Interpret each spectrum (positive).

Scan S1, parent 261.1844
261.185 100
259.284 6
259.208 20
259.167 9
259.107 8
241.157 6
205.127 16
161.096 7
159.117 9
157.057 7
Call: Ion formula probably C15H26NaO2+. Another ion of the same compound would help confirm this. Eluted at 493 s.

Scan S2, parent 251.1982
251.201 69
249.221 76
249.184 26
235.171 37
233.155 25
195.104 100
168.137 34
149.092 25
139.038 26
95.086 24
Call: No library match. Formula: undetermined. Fragments with one fitting formula: 149.092 C5H13N2O3+. Eluted at 404 s.

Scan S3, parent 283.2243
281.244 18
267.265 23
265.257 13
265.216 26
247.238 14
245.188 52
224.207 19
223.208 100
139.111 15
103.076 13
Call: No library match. Formula: undetermined. Eluted at 512 s.

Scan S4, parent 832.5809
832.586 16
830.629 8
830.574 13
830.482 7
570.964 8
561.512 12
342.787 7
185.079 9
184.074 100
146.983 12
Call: Ion formula probably C48H83NO8P+. Eluted at 650 s.

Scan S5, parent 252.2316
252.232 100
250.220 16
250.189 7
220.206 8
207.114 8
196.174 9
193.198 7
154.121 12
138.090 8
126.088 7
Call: The ion is C16H30NO+. Another ion of the same compound would help confirm this. Eluted at 527 s.

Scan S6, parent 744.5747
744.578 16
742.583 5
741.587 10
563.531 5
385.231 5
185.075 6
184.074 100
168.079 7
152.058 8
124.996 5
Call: A weak lead: SM 36:3;O3, C41H79N2O7P, [M+H]+. The selected precursor is its M+1 isotope peak. Eluted at 598 s.

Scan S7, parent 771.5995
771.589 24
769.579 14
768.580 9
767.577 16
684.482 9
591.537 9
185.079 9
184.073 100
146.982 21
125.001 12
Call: A weak lead: SM 38:3;O3, C43H83N2O7P, [M+H]+. Eluted at 652 s.

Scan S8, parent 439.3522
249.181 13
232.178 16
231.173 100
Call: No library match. Formula candidates: C25H47N2O4+ (score 0.69, explains 59%). The first would be C25H46N2O4 as [M+H]+. Eluted at 484 s.

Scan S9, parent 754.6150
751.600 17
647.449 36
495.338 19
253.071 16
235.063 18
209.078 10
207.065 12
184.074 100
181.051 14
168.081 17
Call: Ion formula probably C44H85NO6P+. A better scan would help confirm this. Eluted at 605 s.

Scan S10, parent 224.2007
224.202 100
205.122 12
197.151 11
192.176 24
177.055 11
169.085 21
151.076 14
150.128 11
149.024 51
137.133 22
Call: The ion is C14H26NO+. Eluted at 357 s.

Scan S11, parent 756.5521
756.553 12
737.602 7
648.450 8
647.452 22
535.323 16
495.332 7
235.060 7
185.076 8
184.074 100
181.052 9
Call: Likely formula C42H78NO8P ([M+H]+, ion C42H79NO8P+). Class: Glycerophospholipids. Eluted at 599 s.

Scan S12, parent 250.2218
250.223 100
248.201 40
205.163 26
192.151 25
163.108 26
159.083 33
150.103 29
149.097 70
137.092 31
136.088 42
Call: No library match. Formula: undetermined. Eluted at 350 s.

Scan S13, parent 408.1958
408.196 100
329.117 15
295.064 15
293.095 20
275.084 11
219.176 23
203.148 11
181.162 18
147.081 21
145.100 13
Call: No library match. Formula candidates: C20H30N3O4S+ (score 0.19, explains 79%). Eluted at 424 s.

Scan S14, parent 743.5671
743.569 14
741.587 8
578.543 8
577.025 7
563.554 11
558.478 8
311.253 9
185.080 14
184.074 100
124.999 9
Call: Ion formula probably C41H80N2O7P+. Eluted at 580 s.

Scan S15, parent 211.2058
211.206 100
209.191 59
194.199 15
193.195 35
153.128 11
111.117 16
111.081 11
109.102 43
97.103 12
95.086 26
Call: The ion is C14H27O+. Eluted at 528 s.

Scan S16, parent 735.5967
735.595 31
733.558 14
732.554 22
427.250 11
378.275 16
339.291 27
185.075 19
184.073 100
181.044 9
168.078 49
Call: A weak lead: PC O-32:1, C40H80NO7P, [M+NH4]+. A better scan would help confirm this. Eluted at 549 s.

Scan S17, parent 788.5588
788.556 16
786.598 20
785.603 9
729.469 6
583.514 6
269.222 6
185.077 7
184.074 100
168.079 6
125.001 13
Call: Ion formula probably C46H79NO7P+. Class: Glycerophospholipids. Eluted at 640 s.

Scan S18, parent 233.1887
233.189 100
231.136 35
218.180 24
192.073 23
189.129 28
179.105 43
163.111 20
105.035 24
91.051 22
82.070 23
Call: Ion formula probably C16H25O+. A better scan would help confirm this. Eluted at 465 s.

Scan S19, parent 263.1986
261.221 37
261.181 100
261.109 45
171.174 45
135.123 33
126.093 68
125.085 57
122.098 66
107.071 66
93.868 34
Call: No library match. Formula: undetermined. Fragments with one fitting formula: 107.071 C4H11O3+. Eluted at 478 s.

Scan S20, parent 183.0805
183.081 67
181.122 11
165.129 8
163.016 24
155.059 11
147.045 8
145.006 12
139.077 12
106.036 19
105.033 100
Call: Likely formula C13H10O ([M+H]+, ion C13H11O+). Eluted at 386 s.
Structure candidates for C13H10O [M+H]+, most likely first: Benzophenone, O=C(c1ccccc1)c1ccccc1, p=0.44; Atractylodin, CC=CC#CC#CC=Cc1ccco1, p=0.04; 2-(3-phenylpropa-1,2-dienyl)furan, C(=Cc1ccccc1)=Cc1ccco1, p=0.04; none of these, p=0.48

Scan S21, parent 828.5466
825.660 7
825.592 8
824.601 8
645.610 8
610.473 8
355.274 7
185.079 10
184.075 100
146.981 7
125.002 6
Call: Probably PC 40:9, C48H78NO8P, as [M+H]+. A better scan would help confirm this. Eluted at 595 s.

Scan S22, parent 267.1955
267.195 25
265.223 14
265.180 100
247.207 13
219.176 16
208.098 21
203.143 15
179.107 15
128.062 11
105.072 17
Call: The ion is C16H27O3+. Eluted at 403 s.

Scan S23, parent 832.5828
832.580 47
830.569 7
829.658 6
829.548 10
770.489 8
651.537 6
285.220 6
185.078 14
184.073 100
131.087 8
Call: Probably PC 40:7, C48H82NO8P, as [M+H]+. Eluted at 577 s.

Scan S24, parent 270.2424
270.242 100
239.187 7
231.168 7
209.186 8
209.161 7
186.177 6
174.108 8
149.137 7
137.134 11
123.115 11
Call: Ion formula probably C16H32NO2+. Eluted at 464 s.

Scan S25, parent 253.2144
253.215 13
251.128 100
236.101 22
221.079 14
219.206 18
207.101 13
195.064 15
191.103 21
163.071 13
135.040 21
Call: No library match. Formula: undetermined. Eluted at 394 s.

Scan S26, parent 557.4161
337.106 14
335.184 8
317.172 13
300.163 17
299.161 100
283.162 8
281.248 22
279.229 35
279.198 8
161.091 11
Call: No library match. Formula candidates: C30H57N2O7+ (score 0.08, explains 80%). Fragments with one fitting formula: 161.091 C6H13N2O3+. Eluted at 453 s.

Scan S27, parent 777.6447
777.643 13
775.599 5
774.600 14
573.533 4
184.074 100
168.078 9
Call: A weak lead: SM 38:0;O3, C43H89N2O7P, [M+H]+. Eluted at 640 s.

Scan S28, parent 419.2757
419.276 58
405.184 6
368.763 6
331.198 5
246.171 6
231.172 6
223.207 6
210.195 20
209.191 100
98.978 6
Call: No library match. Formula candidates: C20H39N2O7+ (score 0.11, explains 54%). Eluted at 491 s.

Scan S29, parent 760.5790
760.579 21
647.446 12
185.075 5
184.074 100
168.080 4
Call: Likely formula C42H82NO8P ([M+H]+, ion C42H83NO8P+). Class: Glycerophospholipids. Eluted at 587 s.

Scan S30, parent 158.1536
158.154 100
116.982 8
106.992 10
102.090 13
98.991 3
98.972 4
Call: Ion formula probably C9H20NO+. A better scan would help confirm this. Eluted at 338 s.

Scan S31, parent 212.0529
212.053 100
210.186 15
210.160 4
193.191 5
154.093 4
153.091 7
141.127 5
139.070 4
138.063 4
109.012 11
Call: Ion formula probably C13H10NS+. Eluted at 437 s.

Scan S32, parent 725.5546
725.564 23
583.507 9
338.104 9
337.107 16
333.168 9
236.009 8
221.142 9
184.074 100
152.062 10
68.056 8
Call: Ion formula probably C41H78N2O6P+. A better scan would help confirm this. Eluted at 582 s.

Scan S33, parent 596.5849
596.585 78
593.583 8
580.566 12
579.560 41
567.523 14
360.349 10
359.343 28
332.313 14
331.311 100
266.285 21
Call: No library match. Formula candidates: C40H74N3+ (score 0.76, explains 54%). Mass differences fit NH3 to 579.560. Eluted at 652 s.

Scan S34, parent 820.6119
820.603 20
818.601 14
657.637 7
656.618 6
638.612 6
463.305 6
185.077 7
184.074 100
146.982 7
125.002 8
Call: A weak lead: PC O-40:7, C48H84NO7P, [M+H]+. The selected precursor is its M+2 isotope peak. Eluted at 594 s.

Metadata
Source: Tunicata
Instrument: Bruker Maxis qTOF
Preparation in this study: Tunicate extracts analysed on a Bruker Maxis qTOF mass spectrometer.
Method: Bruker Maxis qTOF
Material: tunicate extract
Setting: South Africa marine collection
Dataset: South African Tunicate Collection
Keywords: Tunicates
